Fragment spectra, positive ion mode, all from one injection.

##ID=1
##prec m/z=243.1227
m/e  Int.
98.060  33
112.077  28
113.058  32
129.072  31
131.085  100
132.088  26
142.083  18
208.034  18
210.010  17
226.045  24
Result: No confident formula. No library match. RT = 3.6 min

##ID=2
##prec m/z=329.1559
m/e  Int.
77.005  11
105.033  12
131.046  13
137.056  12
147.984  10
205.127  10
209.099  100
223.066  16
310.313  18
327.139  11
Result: No confident formula. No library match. RT = 5.1 min

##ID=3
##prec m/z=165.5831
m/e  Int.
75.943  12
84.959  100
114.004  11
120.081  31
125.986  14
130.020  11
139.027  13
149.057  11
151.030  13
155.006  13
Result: No confident formula. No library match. RT = 3.3 min

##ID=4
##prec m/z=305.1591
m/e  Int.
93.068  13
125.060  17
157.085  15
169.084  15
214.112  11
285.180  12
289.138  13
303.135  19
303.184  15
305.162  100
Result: Low-mass fragments fit 125.060 C7H9O2+. No confident formula. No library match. RT = 9.4 min

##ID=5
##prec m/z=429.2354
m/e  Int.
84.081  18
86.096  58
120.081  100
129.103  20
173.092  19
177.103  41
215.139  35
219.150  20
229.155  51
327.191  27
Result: Low-mass fragments fit 173.092 C7H13N2O3+, 120.081 C8H10N+, 86.096 C5H12N+, 84.081 C5H10N+. Candidate ion formulas, none certain: C19H33N4O7+, score 0.11. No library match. RT = 2.6 min

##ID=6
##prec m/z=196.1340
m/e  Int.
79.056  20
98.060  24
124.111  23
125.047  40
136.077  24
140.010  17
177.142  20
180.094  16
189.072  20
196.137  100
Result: No confident formula. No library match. RT = 3.1 min

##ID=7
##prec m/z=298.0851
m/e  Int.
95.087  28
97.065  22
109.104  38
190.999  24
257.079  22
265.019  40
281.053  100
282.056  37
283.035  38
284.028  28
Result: Low-mass fragments fit 95.087 C7H11+. No confident formula. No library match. RT = 5.9 min

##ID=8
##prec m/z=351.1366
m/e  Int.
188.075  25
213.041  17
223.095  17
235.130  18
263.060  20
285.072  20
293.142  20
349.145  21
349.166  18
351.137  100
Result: No confident formula. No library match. RT = 5.1 min

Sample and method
Species: Eggerthella lenta
Instrument: maXis
Study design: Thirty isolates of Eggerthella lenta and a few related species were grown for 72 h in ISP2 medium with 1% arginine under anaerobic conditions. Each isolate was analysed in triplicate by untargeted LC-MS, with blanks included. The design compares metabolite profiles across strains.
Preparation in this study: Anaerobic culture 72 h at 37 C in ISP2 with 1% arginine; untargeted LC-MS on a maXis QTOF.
Sample: setting: anaerobic, 37 C; medium: ISP2 with 1% arginine; method: maXis; time: 72 h; strain: 11C
Project: UCSF E lenta cultures of 30 isolates
Accession: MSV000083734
